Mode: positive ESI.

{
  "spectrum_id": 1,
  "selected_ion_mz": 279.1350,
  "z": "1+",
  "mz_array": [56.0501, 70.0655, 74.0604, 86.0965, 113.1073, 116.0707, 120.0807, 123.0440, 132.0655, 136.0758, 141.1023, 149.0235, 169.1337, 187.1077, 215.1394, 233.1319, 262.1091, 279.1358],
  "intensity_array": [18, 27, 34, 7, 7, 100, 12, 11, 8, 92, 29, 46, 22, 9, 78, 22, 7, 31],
  "assignment": ["C3H6N+", "C4H8N+", "C3H8NO+", "C5H12N+", "C6H13N2+", "C5H10NO2+", "C8H10N+", "C7H7O2+", "C5H10NO3+", "C8H10NO+", "C7H13N2O+", "C8H5O3+", "", "C8H15N2O3+ (loss of C6H4O)", "", "", "C14H16NO4+ (loss of NH3)", "C14H19N2O4+ precursor"]
}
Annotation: Ion C14H19N2O4+, likely [M+H]+ of C14H18N2O4; structure open. Estimated probability 0.71. RT 0.6 min.

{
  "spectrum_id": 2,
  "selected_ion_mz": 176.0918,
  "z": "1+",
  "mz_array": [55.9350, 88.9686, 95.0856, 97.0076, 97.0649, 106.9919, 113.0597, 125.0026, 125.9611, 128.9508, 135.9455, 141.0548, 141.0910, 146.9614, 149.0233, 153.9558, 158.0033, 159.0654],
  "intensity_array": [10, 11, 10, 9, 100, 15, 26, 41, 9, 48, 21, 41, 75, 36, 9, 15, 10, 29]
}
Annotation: Composition C7H14NO4+; not identified further. Some main peaks are unassigned, so the spectrum may be mixed. RT 0.7 min.

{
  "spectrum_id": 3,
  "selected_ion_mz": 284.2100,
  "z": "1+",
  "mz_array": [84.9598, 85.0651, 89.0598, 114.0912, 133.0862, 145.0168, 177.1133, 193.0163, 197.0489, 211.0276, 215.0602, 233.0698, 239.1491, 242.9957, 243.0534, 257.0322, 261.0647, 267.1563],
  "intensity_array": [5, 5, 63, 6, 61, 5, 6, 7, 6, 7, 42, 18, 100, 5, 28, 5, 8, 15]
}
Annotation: No confident formula. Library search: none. RT 1.1 min.

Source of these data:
Source: Homo sapiens
Mass spectrometer: Q Exactive
Extract: ethanol-water (9:1)
Material: vagina
Method: C18 positive ESI, Q Exactive
Clinical group: healthy
Dataset: Amerindians UrbanizationGradient
MassIVE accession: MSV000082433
